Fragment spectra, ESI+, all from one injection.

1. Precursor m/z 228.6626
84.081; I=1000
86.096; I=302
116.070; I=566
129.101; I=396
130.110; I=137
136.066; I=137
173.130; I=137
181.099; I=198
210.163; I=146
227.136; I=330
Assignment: Formula: undetermined. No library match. Elutes at 92 s.

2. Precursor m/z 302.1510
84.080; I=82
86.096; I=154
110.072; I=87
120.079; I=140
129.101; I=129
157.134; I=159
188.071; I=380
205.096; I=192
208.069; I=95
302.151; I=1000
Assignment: Small ions: 86.096 C5H12N+, 84.080 C5H10N+. Tentative formulas, best first: C16H20N3O3+ (68% of fragment height). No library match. Elutes at 104 s.

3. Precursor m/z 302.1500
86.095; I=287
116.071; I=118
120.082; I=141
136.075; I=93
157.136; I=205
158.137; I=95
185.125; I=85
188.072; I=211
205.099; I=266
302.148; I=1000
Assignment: Best ion formula, uncertain: C16H20N3O3+. A better scan would help confirm this. Elutes at 102 s.

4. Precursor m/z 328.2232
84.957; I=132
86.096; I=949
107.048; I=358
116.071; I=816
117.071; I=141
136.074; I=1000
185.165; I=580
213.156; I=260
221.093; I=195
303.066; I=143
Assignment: Peaks explained: 136.074 C8H10NO+, 86.096 C5H12N+. Tentatively Ile-Val-Pro, CCC(C)C(N)C(=O)NC(C(=O)N1CCCC1C(=O)O)C(C)C or a related isomer (C16H29N3O4, [M+H]+). Class: Carboxylic acids and derivatives. Estimated probability 0.51. Elutes at 110 s.
Candidates for C16H29N3O4 [M+H]+, with the chance of each: Val-Leu-Pro, CC(C)CC(NC(=O)C(N)C(C)C)C(=O)N1CCCC1C(=O)O, p=0.17 | Val-Ile-Pro, CCC(C)C(NC(=O)C(N)C(C)C)C(=O)N1CCCC1C(=O)O, p=0.11 | Ile-Val-Pro, CCC(C)C(N)C(=O)NC(C(=O)N1CCCC1C(=O)O)C(C)C, p=0.09 | Leu-Val-Pro, CC(C)CC(N)C(=O)NC(C(=O)N1CCCC1C(=O)O)C(C)C, p=0.07 | something else, p=0.56

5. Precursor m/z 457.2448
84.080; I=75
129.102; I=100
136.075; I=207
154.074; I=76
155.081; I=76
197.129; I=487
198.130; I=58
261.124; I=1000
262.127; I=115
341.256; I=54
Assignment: Peaks explained: 261.124 C14H17N2O3+, 197.129 C10H17N2O2+, 155.081 C7H11N2O2+, 136.075 C8H10NO+, 129.102 C6H13N2O+, 84.080 C5H10N+. Tentatively Mabetailiamide, CC(C)C1NC(=O)C2CCCN2C(=O)C(Cc2ccc(O)cc2)NC(=O)C2CCCN2C1=O or a related isomer (C24H32N4O5, [M+H]+). Class: Carboxylic acids and derivatives. Estimated probability 0.57. Elutes at 91 s.
Candidates for C24H32N4O5 [M+H]+, with the chance of each: Mabetailiamide, CC(C)C1NC(=O)C2CCCN2C(=O)C(Cc2ccc(O)cc2)NC(=O)C2CCCN2C1=O, p=0.57 | something else, p=0.43

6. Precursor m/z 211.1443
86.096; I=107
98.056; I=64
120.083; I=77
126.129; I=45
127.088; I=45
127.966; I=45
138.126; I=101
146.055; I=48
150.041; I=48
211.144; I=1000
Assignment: Tentatively Cyclo(proline-leucine), CC(C)CC1NC(=O)C2CCCN2C1=O or a related isomer (C11H18N2O2, [M+H]+). Elutes at 86 s.

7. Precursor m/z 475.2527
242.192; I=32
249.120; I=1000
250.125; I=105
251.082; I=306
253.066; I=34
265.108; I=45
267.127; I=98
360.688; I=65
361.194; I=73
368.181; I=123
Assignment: Ion formula C22H36N4NaO6+; adduct and structure open. A better scan would help confirm this. Estimated probability 0.92. Elutes at 107 s.

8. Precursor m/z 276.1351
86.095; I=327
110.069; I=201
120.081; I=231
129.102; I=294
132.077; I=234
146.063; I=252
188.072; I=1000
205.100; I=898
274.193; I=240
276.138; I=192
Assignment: C14H18N3O3+; most likely C14H17N3O3 as [M+H]+. No structure assigned. Elutes at 83 s.

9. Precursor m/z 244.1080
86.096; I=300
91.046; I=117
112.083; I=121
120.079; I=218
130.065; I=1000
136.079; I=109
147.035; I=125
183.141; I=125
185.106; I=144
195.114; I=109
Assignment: C13H14N3O2+; most likely C13H13N3O2 as [M+H]+. No structure assigned. Estimated probability 0.83. Elutes at 99 s.

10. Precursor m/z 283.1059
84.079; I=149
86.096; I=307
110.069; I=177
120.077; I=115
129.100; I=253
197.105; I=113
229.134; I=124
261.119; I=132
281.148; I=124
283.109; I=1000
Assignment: Losses from the precursor: C3H2O3 to 197.105. Small ions: 86.096 C5H12N+. Formula: undetermined. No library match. Elutes at 84 s.

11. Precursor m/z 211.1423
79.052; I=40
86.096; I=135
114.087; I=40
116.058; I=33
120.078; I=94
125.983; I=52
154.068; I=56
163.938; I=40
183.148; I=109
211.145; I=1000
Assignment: Ion formula C11H19N2O2+; adduct and structure open. A better scan would help confirm this. Elutes at 96 s.

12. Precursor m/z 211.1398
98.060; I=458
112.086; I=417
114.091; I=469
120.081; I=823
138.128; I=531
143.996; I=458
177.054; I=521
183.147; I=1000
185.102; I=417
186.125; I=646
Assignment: Small ions: 138.128 C9H16N+. Formula: undetermined. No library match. Elutes at 97 s.

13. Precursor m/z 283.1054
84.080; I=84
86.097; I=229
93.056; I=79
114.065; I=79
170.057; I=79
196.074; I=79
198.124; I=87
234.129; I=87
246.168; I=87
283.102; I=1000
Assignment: Small ions: 114.065 C4H8N3O+, 86.097 C5H12N+, 84.080 C5H10N+. Formula: undetermined. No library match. Elutes at 86 s.

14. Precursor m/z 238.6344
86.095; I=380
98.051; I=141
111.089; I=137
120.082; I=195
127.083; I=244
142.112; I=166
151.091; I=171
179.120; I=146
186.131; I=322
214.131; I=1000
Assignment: Formula: undetermined. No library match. Elutes at 90 s.

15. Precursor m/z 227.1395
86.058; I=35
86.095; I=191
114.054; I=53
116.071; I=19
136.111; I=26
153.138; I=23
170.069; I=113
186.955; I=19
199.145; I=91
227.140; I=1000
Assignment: Losses from the precursor: CO to 199.145, C2H2O3 to 153.138. Peaks explained: 199.145 C10H19N2O2+, 86.095 C5H12N+. Tentatively cyclo(L-Leu-L-4-Hyp), CC(C)CC1NC(=O)C2CC(O)CN2C1=O or a related isomer (C11H18N2O3, [M+H]+). Class: Carboxylic acids and derivatives. Estimated probability 0.62. Elutes at 96 s.
Candidates for C11H18N2O3 [M+H]+, with the chance of each: CCC(C)C1NC(=O)C2CC(O)CN2C1=O, p=0.08 | cyclo(L-Leu-L-4-Hyp), CC(C)CC1NC(=O)C2CC(O)CN2C1=O, p=0.06 | something else, p=0.86

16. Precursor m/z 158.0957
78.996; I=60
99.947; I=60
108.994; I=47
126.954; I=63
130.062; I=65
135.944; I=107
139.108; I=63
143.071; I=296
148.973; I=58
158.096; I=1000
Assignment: Ion formula C11H12N+; adduct and structure open. A better scan would help confirm this. Elutes at 101 s.

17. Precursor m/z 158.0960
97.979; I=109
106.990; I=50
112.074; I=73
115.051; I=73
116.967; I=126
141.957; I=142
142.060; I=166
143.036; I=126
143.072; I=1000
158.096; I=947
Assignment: Ion formula C11H12N+; adduct and structure open. A better scan would help confirm this. Estimated probability 0.96. Elutes at 102 s.

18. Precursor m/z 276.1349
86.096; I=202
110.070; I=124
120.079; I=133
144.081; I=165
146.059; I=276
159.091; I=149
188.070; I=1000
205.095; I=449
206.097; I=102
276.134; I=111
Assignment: Fragments: 205.095 C11H13N2O2+, 188.070 C11H10NO2+, 146.059 C9H8NO+, 86.096 C5H12N+. C14H18N3O3+; most likely C14H17N3O3 as [M+H]+. No structure assigned. Class: Carboxylic acids and derivatives. Estimated probability 0.73. Elutes at 85 s.
Candidates for C14H17N3O3 [M+H]+, with the chance of each: Alanyl-tryptophan, CC(N)C(=O)NC(Cc1c[nH]c2ccccc12)C(=O)O, p=0.38 | 2-(3-aminopropanoylamino)-3-(1H-indol-3-yl)propanoic acid, NCCC(=O)NC(Cc1c[nH]c2ccccc12)C(=O)O (in silico), p=0.03 | something else, p=0.59

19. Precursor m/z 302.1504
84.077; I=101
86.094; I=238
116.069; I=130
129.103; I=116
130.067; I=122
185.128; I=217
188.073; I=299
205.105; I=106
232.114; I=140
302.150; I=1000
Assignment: Ion formula C16H20N3O3+; adduct and structure open. A better scan would help confirm this. Elutes at 105 s.

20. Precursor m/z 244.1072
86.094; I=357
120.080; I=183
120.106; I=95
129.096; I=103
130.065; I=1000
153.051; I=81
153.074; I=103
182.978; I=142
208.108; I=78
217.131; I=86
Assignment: Best ion formula, uncertain: C13H14N3O2+. Estimated probability 0.57. Elutes at 102 s.

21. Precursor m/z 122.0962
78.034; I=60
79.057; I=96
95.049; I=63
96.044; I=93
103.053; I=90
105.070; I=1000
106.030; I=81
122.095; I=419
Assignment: Losses from the precursor: NH3 to 105.070. Ion formula C8H12N+; adduct and structure open. Class: Benzene and substituted derivatives. A better scan would help confirm this. Estimated probability 0.98. Elutes at 95 s.

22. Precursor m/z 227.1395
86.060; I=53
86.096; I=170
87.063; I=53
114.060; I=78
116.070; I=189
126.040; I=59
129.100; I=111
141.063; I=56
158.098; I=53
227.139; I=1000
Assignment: Ion formula C11H19N2O3+; adduct and structure open. A better scan would help confirm this. Elutes at 94 s.

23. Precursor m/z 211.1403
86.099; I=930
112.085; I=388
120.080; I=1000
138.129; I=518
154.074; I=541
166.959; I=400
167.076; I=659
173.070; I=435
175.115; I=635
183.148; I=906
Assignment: Formula: undetermined. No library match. Elutes at 98 s.

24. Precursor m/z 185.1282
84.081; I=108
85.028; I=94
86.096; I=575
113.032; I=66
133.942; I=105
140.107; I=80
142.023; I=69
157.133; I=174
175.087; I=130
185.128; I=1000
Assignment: Losses from the precursor: CO to 157.133, CH3NO to 140.107. Peaks explained: 157.133 C8H17N2O+, 140.107 C8H14NO+, 86.096 C5H12N+, 85.028 C4H5O2+, 84.081 C5H10N+. C9H17N2O2+; most likely C9H16N2O2 as [M+H]+. No structure assigned. Class: Carboxylic acids and derivatives. Estimated probability 0.85. Elutes at 109 s.
Candidates for C9H16N2O2 [M+H]+, with the chance of each: 3-methyl-6-(2-methylpropyl)piperazine-2,5-dione, CC(C)CC1NC(=O)C(C)NC1=O, p=0.13 | 3-butyl-6-methylpiperazine-2,5-dione, CCCCC1NC(=O)C(C)NC1=O, p=0.07 | 3-[(2S)-Butan-2-yl]-6-methylpiperazine-2,5-dione, CCC(C)C1NC(=O)C(C)NC1=O, p=0.07 | something else, p=0.73

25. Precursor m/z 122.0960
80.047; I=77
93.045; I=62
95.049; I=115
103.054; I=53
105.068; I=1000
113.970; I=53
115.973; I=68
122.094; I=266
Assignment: Best ion formula, uncertain: C8H12N+. A better scan would help confirm this. Elutes at 96 s.

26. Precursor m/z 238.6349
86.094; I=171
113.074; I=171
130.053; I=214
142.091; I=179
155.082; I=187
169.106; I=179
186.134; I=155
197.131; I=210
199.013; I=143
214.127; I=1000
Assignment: Formula: undetermined. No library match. Elutes at 91 s.

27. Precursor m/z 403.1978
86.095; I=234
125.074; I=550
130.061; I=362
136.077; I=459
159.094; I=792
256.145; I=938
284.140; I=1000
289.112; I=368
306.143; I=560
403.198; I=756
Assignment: Peaks explained: 306.143 C15H20N3O4+, 130.061 C4H8N3O2+. Tentatively CC(O)C(NC(=O)C(Cc1c[nH]c2ccccc12)NC(=O)C1CCCN1)C(=O)O or a related isomer (C20H26N4O5, [M+H]+). Elutes at 104 s.

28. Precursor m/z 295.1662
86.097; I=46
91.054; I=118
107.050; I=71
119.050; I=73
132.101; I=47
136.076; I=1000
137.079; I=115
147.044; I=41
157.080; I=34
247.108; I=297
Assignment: Main product ions: 247.108 C13H15N2O3+, 136.076 C8H10NO+, 119.050 C8H7O+, 91.054 C7H7+. [M+H]+ of C15H22N2O4; probably H-Tyr-Leu-OH, CC(C)CC(NC(=O)C(N)Cc1ccc(O)cc1)C(=O)O or a near isomer. Class: Carboxylic acids and derivatives. Estimated probability 0.83. Elutes at 99 s.

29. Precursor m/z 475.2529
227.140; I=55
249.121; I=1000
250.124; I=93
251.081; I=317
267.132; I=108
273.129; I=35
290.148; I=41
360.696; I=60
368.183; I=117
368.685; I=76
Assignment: Ion formula C22H36N4NaO6+; adduct and structure open. A better scan would help confirm this. Estimated probability 0.93. Elutes at 109 s.

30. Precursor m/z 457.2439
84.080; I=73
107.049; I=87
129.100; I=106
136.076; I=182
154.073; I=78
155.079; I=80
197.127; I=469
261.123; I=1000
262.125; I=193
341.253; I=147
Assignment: Fragment formulas: 261.123 C14H17N2O3+, 197.127 C10H17N2O2+, 136.076 C8H10NO+, 107.049 C7H7O+, 84.080 C5H10N+. Tentatively Mabetailiamide, CC(C)C1NC(=O)C2CCCN2C(=O)C(Cc2ccc(O)cc2)NC(=O)C2CCCN2C1=O or a related isomer (C24H32N4O5, [M+H]+). Class: Carboxylic acids and derivatives. Estimated probability 0.57. Elutes at 92 s.
Candidates for C24H32N4O5 [M+H]+, with the chance of each: Mabetailiamide, CC(C)C1NC(=O)C2CCCN2C(=O)C(Cc2ccc(O)cc2)NC(=O)C2CCCN2C1=O, p=0.57 | something else, p=0.43

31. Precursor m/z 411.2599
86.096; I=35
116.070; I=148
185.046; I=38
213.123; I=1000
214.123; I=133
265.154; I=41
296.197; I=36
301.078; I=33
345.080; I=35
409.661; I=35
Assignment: Fragments: 265.154 C14H21N2O3+, 214.123 C14H16NO+, 213.123 C10H17N2O3+, 116.070 C5H10NO2+. [M+H]+ of C20H34N4O5; probably CC(C)C(N)C(=O)NC(C(=O)N1CCCC1C(=O)N1CCCC1C(=O)O)C(C)C or a near isomer. Class: Polypeptides. Estimated probability 0.74. Elutes at 103 s.
Candidates for C20H34N4O5 [M+H]+, with the chance of each: CC(C)C(N)C(=O)NC(C(=O)N1CCCC1C(=O)N1CCCC1C(=O)O)C(C)C, p=0.74 | something else, p=0.26

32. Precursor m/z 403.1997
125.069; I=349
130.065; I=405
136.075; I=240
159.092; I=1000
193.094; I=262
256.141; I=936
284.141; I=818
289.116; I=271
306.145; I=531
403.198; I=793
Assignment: Tentatively CC(O)C(NC(=O)C(Cc1c[nH]c2ccccc12)NC(=O)C1CCCN1)C(=O)O or a related isomer (C20H26N4O5, [M+H]+). Class: Carboxylic acids and derivatives. A better scan would help confirm this. Estimated probability 0.57. Elutes at 104 s.
Candidates for C20H26N4O5 [M+H]+, with the chance of each: CC(O)C(NC(=O)C(Cc1c[nH]c2ccccc12)NC(=O)C1CCCN1)C(=O)O, p=0.57 | something else, p=0.43

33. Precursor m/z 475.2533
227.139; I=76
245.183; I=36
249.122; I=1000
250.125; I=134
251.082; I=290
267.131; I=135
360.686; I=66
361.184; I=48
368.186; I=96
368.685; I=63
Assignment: Ion formula C22H36N4NaO6+; adduct and structure open. A better scan would help confirm this. Estimated probability 0.93. Elutes at 109 s.

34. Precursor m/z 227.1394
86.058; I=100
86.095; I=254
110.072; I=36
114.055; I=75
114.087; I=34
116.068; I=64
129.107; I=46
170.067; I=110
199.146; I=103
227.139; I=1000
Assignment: C11H19N2O3+; most likely C11H18N2O3 as [M+H]+. No structure assigned. A better scan would help confirm this. Estimated probability 0.72. Elutes at 95 s.
Candidates for C11H18N2O3 [M+H]+, with the chance of each: cyclo(L-Leu-L-4-Hyp), CC(C)CC1NC(=O)C2CC(O)CN2C1=O, p=0.10 | cyclo(2-Hydroxy-Pro-Leu), CC(C)CC1NC(=O)C2(O)CCCN2C1=O, p=0.05 | something else, p=0.85

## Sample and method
Organism listed for the study: Homo sapiens
Acquired on: maXis
Preparation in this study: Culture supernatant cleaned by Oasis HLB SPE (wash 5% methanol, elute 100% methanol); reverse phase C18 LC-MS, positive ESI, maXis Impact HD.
Strain: Olsenella uli MSTE5
Method: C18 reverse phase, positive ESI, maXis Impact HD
Material: culture supernatant
Extract: SPE, 100% methanol elution
Setting: anaerobic
Medium: brain heart infusion broth
Title: HMP cultures full set
Tags: bacteria, cultures, gut
